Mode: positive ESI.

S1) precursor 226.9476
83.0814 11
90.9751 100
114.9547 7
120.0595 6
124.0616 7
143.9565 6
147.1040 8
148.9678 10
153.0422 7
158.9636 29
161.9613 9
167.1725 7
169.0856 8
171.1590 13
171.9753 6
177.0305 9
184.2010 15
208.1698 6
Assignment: Reads as inorganic or metal-containing ion. This scan alone may not settle the call. (p = 0.73). RT 9.9 min.

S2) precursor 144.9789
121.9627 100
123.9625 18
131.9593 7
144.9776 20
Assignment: Reads as inorganic or metal-containing ion. This scan alone may not settle the call. (p = 0.77). RT 9.9 min.

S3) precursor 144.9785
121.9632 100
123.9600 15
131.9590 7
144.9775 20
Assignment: Reads as inorganic or metal-containing ion. (p = 0.80). RT 9.8 min.

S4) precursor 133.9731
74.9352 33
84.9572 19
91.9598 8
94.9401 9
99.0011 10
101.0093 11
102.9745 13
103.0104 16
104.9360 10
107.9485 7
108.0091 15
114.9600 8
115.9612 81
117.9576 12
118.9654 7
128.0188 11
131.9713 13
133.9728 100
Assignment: Tentative composition C3H4NOS2+. This scan alone may not settle the call. RT 10.0 min.

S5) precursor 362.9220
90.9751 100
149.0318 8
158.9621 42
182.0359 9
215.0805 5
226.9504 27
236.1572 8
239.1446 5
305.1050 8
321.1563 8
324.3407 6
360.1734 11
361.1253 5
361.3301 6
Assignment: Reads as inorganic or metal-containing ion. (p = 0.80). RT 9.9 min.

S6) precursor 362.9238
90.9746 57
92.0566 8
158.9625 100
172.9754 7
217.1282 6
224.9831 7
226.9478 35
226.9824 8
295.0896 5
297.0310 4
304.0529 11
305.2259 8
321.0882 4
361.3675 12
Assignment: Reads as salt cluster ion (C5H5O10Na6+). (p = 0.97). RT 10.0 min.

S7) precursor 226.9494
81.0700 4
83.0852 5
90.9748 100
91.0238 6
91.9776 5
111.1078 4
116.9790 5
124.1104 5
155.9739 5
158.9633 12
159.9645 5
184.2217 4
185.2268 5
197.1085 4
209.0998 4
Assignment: Reads as salt cluster ion (C3HO4F3Na3+). This scan alone may not settle the call. (p = 0.93). RT 10.0 min.

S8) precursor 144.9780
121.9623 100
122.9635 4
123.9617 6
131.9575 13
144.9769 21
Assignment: Reads as inorganic or metal-containing ion. This scan alone may not settle the call. (p = 0.78). RT 9.8 min.

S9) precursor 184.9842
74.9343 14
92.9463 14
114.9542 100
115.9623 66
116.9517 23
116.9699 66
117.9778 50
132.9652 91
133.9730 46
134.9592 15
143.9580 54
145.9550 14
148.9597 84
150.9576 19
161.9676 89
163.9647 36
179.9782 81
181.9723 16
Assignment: Reads as inorganic or metal-containing ion. (p = 0.80). RT 10.0 min.

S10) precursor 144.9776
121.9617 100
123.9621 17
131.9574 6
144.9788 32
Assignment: Reads as inorganic or metal-containing ion. This scan alone may not settle the call. (p = 0.78). RT 9.7 min.

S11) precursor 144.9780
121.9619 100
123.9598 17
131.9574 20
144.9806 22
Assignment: Reads as inorganic or metal-containing ion. This scan alone may not settle the call. (p = 0.76). RT 9.7 min.

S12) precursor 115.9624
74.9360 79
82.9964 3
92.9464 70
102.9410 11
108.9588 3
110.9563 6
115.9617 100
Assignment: Reads as inorganic or metal-containing ion. This scan alone may not settle the call. (p = 0.78). RT 10.0 min.

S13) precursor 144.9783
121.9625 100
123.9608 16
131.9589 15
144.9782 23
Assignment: Reads as inorganic or metal-containing ion. This scan alone may not settle the call. (p = 0.78). RT 9.8 min.

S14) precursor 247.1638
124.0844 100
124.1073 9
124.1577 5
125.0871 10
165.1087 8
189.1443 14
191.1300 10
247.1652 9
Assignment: Tentative composition C11H23N2O4+. This scan alone may not settle the call. RT 9.9 min.

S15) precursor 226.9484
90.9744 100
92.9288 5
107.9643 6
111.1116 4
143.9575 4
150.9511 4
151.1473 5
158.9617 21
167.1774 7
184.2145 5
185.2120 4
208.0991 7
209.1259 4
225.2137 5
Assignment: Reads as inorganic or metal-containing ion. This scan alone may not settle the call. (p = 0.76). RT 9.9 min.

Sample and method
Source given for the study: Escherichia coli
MS platform: maXis 4G
Preparation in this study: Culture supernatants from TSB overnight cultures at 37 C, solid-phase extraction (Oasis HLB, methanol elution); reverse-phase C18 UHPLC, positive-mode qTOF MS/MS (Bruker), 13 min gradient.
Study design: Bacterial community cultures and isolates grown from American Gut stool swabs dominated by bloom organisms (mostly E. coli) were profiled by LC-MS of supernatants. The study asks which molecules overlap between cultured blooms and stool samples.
Extract: solid-phase extraction, methanol eluate
Material: culture supernatant
Medium: tryptic soy broth
Data set: AMG Bloom Attack
Tags: bacteria, cultures, bloom
Accession: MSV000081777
